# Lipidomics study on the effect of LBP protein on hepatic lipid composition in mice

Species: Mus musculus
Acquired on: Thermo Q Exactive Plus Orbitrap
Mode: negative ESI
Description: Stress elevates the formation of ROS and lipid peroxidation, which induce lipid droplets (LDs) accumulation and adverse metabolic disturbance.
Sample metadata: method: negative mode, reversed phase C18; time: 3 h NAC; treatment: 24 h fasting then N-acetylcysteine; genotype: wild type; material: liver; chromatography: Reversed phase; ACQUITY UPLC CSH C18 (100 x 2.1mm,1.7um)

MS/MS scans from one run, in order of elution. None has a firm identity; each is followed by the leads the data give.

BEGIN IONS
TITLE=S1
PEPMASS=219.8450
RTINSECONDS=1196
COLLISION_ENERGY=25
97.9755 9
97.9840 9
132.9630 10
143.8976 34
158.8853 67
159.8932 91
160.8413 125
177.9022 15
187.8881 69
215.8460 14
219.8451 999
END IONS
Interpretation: Likely inorganic or metal-containing ion. Estimated probability 0.80.

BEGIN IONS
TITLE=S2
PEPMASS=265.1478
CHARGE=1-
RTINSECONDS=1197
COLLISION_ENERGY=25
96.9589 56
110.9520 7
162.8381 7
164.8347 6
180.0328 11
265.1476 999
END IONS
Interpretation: Ion formula probably C12H25O4S-.

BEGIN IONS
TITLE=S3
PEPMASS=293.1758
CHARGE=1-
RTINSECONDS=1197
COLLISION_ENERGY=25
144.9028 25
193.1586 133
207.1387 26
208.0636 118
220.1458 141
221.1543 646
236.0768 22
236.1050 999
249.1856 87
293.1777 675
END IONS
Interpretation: Ranked ion formulas (unconfirmed): C17H25O4-, score 0.89. If C17H25O4-: fragment formulas: 249.1856 C16H25O2-, 221.1543 C14H21O2-, 193.1586 C13H21O-.

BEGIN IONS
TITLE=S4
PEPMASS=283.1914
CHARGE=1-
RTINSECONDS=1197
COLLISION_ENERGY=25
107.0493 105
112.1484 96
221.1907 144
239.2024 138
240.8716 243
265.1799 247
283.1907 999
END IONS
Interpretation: Likely formula C16H28O4 ([M-H]-, ion C16H27O4-). Likely class: Fatty Acyls. Estimated probability 0.88. The spectrum may be mixed.
Assigned peaks: 283.1907 = C16H27O4- (precursor) | 265.1799 = C16H25O3- (loss of H2O) | 239.2024 = C15H27O2- (loss of CO2) | 221.1907 = C15H25O- (loss of CH2O3) | 107.0493 = C7H7O- (loss of C9H20O3)

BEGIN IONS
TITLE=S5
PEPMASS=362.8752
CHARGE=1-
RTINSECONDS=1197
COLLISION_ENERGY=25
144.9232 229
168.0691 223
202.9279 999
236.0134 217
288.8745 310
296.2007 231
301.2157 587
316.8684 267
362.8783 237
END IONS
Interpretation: Likely inorganic or metal-containing ion. Estimated probability 0.80.

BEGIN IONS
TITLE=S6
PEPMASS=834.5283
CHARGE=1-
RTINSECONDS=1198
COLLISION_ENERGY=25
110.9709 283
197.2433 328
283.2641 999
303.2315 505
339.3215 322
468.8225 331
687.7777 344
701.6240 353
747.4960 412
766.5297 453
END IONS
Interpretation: Ion formula probably C46H77NO10P-.

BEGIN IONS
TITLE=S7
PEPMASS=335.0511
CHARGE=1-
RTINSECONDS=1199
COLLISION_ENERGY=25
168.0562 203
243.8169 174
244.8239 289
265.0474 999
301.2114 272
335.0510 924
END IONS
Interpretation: Tentatively Bisphenol AF, Oc1ccc(C(c2ccc(O)cc2)(C(F)(F)F)C(F)(F)F)cc1 (C15H10F6O2, [M-H]-). Estimated probability 0.52.
Assigned peaks: 335.0510 = C15H9F6O2- (precursor) | 265.0474 = C14H8F3O2- (loss of CHF3)
Chance of each structure for C15H10F6O2 [M-H]-: Bisphenol AF, Oc1ccc(C(c2ccc(O)cc2)(C(F)(F)F)C(F)(F)F)cc1, p=0.52 | Oc1ccccc1C(c1ccccc1O)(C(F)(F)F)C(F)(F)F, p=0.03 | other, p=0.45

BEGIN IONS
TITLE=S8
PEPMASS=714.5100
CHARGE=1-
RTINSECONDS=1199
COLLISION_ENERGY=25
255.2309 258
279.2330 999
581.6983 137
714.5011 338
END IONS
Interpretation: Ion formula probably C39H73NO8P-. Estimated probability 0.53.
Assigned peaks: 714.5011 = C39H73NO8P- (precursor) | 279.2330 = C18H31O2-

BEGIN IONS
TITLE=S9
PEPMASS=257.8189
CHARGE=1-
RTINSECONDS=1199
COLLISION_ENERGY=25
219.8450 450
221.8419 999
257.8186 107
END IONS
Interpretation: Likely inorganic or metal-containing ion. This scan alone may not settle the call. Estimated probability 0.78.

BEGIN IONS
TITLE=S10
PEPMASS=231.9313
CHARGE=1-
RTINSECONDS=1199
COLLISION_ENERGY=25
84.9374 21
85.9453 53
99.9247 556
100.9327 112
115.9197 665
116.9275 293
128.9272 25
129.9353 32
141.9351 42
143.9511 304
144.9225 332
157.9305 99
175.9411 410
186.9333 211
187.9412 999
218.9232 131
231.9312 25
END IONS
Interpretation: Likely inorganic or metal-containing ion. Estimated probability 0.80.

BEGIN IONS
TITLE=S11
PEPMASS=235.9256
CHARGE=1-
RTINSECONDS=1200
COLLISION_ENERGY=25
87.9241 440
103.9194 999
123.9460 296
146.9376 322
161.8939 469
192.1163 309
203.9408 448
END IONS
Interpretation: Likely inorganic or metal-containing ion. Estimated probability 0.80. The spectrum may be mixed.

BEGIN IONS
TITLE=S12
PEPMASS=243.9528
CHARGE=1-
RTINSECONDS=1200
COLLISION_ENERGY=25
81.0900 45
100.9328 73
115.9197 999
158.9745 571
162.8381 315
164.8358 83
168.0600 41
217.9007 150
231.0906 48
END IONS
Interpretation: Likely inorganic or metal-containing ion. Estimated probability 0.80.

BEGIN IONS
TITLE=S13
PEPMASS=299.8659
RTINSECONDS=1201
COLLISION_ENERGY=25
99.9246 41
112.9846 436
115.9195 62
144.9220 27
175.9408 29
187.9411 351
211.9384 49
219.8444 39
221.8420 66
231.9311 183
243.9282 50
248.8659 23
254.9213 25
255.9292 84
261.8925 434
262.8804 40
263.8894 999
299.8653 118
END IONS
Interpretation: Likely inorganic or metal-containing ion. Estimated probability 0.80.

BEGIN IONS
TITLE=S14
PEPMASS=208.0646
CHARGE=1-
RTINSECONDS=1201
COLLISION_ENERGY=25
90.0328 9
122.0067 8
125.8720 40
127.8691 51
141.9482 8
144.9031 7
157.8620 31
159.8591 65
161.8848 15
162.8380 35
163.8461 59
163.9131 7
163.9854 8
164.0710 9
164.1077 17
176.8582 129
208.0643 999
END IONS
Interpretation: Likely inorganic or metal-containing ion. Estimated probability 0.80.

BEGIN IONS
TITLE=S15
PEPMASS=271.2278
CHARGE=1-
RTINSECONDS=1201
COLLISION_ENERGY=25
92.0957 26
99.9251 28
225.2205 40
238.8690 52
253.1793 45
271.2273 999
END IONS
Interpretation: Ion formula probably C16H31O3-.

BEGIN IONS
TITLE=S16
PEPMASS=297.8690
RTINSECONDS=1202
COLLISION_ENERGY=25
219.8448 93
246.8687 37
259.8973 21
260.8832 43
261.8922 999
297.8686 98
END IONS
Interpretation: Likely inorganic or metal-containing ion. Estimated probability 0.80.

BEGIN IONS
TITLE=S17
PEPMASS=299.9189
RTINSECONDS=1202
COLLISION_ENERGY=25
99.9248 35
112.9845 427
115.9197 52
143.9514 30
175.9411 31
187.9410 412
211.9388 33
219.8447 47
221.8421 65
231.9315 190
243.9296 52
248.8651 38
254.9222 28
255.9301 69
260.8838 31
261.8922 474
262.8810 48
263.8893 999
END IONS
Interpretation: Likely inorganic or metal-containing ion. Estimated probability 0.80. The spectrum may be mixed.

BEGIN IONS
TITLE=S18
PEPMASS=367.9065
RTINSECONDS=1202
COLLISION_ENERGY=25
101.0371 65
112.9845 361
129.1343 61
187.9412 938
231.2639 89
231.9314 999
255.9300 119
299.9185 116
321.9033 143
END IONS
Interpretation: Likely inorganic or metal-containing ion. Estimated probability 0.80.

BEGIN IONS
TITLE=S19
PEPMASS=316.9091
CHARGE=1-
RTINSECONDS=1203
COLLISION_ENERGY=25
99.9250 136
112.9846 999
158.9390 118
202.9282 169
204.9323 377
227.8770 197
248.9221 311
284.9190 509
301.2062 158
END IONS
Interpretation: Likely inorganic or metal-containing ion. Estimated probability 0.80.

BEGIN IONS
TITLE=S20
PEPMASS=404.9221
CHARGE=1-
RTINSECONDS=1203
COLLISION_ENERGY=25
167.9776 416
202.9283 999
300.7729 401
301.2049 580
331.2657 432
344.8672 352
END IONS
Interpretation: Likely inorganic or metal-containing ion. Estimated probability 0.65.

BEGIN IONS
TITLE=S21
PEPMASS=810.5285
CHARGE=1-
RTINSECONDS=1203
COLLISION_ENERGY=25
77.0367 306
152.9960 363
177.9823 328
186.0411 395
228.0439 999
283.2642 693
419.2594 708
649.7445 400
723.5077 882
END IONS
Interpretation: Ion formula probably C44H77NO10P-. Likely class: Glycerophospholipids. Estimated probability 0.84.
Assigned peaks: 723.5077 = C44H69NO7-• | 419.2594 = C28H35O3- | 283.2642 = C18H35O2- | 228.0439 = C9H11NO4P- | 186.0411 = C7H8NO5- | 152.9960 = C3H6O5P-

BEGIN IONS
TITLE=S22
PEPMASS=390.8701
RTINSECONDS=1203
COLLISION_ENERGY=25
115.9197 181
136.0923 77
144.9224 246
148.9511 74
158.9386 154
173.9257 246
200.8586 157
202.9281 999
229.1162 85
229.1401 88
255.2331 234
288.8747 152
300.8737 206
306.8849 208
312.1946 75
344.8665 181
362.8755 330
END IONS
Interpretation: Likely inorganic or metal-containing ion. Estimated probability 0.80.

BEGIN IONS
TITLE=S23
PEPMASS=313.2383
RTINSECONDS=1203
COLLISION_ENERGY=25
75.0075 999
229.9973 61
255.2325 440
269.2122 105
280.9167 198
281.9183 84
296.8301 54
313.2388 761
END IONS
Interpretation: Likely formula C18H34O4 ([M-H]-, ion C18H33O4-).

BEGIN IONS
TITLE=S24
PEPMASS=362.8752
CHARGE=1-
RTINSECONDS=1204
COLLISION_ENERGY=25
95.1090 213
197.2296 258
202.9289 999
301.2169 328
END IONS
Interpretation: Likely inorganic or metal-containing ion. This scan alone may not settle the call. Estimated probability 0.78.

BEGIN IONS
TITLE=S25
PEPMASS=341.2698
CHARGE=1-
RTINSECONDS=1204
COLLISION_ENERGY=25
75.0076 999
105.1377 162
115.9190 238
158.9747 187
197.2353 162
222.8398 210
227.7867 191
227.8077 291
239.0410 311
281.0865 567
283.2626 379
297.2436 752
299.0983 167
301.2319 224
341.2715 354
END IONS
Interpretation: Ion formula probably C20H37O4-. This ion alone may not settle the call. The spectrum may be mixed.
